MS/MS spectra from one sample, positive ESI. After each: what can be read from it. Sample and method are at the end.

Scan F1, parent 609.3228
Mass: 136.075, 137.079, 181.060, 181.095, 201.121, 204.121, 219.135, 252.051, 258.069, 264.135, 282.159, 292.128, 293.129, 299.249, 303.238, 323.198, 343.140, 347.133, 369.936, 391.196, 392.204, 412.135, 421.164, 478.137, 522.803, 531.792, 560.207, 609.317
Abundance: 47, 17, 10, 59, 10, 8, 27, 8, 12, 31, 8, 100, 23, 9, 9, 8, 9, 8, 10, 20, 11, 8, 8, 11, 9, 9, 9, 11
annotation: C8H10NO+, -, C8H9N2O3+, -, -, -, C10H15N6+, -, -, -, -, C14H18N3O4+, -, C20H31N2+, C14H31N4O3+, -, -, -, -, -, -, C17H22N3O9+, -, -, -, -, -, precursor
Best ion formula, uncertain: C28H45N6O9+. Estimated probability 0.55. Retention time: 3.0 min.

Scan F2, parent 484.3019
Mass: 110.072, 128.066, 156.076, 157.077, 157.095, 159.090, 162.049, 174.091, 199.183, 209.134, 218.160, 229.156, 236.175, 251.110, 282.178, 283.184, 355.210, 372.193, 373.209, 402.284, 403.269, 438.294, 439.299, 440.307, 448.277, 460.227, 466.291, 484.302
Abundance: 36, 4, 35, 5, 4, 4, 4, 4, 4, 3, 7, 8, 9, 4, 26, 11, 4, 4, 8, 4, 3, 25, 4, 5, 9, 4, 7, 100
Mass differences fit H2O to 466.291. By mass alone: 156.076 C6H10N3O2+. No confident formula. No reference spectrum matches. Retention time: 3.5 min.

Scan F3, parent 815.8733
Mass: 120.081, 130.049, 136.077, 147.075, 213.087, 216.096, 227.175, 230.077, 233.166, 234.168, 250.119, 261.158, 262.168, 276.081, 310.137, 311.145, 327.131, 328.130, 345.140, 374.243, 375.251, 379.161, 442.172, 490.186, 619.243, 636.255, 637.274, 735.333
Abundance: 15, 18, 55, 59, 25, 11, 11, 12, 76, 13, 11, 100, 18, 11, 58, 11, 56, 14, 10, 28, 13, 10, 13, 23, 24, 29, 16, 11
By mass alone: 120.081 C8H10N+. Often a marker: 120.081 (phenylalanine immonium); isomers are possible. No confident formula. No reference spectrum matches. Retention time: 3.7 min.

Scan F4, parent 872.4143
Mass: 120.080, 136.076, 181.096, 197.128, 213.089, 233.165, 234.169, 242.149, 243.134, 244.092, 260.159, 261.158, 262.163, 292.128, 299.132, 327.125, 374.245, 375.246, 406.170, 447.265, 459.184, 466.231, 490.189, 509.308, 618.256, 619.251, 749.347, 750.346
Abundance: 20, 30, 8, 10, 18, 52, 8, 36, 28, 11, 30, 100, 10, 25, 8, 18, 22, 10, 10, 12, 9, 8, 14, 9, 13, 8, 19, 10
By mass alone: 136.076 C8H10NO+, 120.080 C8H10N+. Often a marker: 136.076 (tyrosine immonium), 120.080 (phenylalanine immonium); isomers are possible. No confident formula. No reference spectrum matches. Retention time: 4.0 min.

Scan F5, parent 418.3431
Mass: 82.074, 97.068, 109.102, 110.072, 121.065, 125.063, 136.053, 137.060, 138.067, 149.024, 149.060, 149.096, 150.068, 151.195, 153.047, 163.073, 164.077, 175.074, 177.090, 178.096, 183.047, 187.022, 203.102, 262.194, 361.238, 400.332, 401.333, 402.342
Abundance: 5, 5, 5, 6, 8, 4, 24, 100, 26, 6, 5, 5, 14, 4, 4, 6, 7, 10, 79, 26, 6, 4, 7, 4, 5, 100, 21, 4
Mass differences fit H2O to 400.332. By mass alone: 137.060 C8H9O2+, 121.065 C8H9O+, 109.102 C8H13+. Tentative formulas, best first: C25H44N3O2+ 0.39; C23H49NO3P+ 0.14. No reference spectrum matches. Retention time: 8.3 min.

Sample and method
Sample origin: Mus musculus
Mass spectrometer: impact
This injection: extract: methanol-water (1:1); health: healthy; method: C18 RP-UHPLC, Bruker Maxis Impact, positive ESI; material: caecum tissue
Study: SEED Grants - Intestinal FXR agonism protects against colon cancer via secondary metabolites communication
